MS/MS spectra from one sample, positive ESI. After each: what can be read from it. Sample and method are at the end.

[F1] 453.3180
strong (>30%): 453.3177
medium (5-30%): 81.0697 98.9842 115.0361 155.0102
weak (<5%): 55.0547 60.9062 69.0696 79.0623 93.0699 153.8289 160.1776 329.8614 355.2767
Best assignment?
Tentatively Sorbitan stearate, CCCCCCCCCCCCCCCCCC(=O)OCC(O)C1OCC(O)C1O or a related isomer (C24H46O6, [M+Na]+). This scan alone may not settle the call. It comes off at 8.4 min.
Structure candidates for C24H46O6 [M+Na]+, most likely first: 53% Sorbitan stearate, CCCCCCCCCCCCCCCCCC(=O)OCC(O)C1OCC(O)C1O; 3% Diglyceryl monooleate, CCCCCCCCC=CCCCCCCCC(=O)OCC(O)COCC(O)CO; 44% something else

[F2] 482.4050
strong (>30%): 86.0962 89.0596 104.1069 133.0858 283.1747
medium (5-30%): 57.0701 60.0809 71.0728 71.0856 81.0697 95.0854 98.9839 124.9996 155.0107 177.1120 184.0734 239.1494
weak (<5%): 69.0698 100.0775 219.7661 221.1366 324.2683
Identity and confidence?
Ion formula probably C25H56NO7+. It comes off at 8.4 min.

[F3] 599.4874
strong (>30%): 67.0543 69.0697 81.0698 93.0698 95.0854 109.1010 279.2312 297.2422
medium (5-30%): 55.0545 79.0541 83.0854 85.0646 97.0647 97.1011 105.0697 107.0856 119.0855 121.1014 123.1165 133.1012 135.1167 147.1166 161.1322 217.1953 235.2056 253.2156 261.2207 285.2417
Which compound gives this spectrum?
Ion formula probably C35H67O7+. It comes off at 8.4 min.

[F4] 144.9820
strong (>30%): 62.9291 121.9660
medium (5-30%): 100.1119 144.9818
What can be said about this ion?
Reads as inorganic or metal-containing ion. It comes off at 8.4 min.

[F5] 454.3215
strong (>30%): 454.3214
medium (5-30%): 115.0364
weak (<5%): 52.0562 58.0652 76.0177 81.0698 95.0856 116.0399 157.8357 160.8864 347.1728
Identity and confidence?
Ion formula probably C24H46NaO6+. What was isolated is the M+1 isotope of that ion. It comes off at 8.4 min.

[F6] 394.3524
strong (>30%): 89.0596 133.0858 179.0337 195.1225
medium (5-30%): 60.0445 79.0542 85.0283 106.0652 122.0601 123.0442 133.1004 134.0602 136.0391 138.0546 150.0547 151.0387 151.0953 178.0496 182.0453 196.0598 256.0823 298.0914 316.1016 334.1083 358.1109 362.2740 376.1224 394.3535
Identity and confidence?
Ion formula probably C21H48NO5+. It comes off at 8.4 min.

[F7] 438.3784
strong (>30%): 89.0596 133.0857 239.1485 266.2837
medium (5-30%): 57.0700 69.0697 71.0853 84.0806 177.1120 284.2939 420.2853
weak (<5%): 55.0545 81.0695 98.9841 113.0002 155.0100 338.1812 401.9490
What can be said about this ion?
C23H52NO6+; most likely C23H48O6 as [M+NH4]+. No structure assigned. It comes off at 8.4 min.
Structure candidates for C23H48O6 [M+NH4]+, most likely first: 12% CCCCCCCCCCCC(C)OCCOCCOCCOCCOCCO (in silico); 11% 2-[2-[2-[2-(2-tridecoxyethoxy)ethoxy]ethoxy]ethoxy]ethanol, CCCCCCCCCCCCCOCCOCCOCCOCCOCCO; 77% something else

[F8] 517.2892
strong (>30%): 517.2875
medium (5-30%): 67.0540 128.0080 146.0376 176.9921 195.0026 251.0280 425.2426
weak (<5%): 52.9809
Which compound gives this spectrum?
Tentatively the lipid LPG O-18:2 (C24H47O8P, [M+Na]+). It comes off at 8.5 min.

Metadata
Organism or sample type: Mus musculus
Acquired on: Q Exactive
Study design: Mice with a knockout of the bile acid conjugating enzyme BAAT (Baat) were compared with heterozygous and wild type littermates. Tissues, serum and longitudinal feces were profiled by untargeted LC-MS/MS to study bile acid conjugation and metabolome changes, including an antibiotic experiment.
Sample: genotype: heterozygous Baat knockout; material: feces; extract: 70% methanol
Study: BAAT knockout mouse metabolome
MassIVE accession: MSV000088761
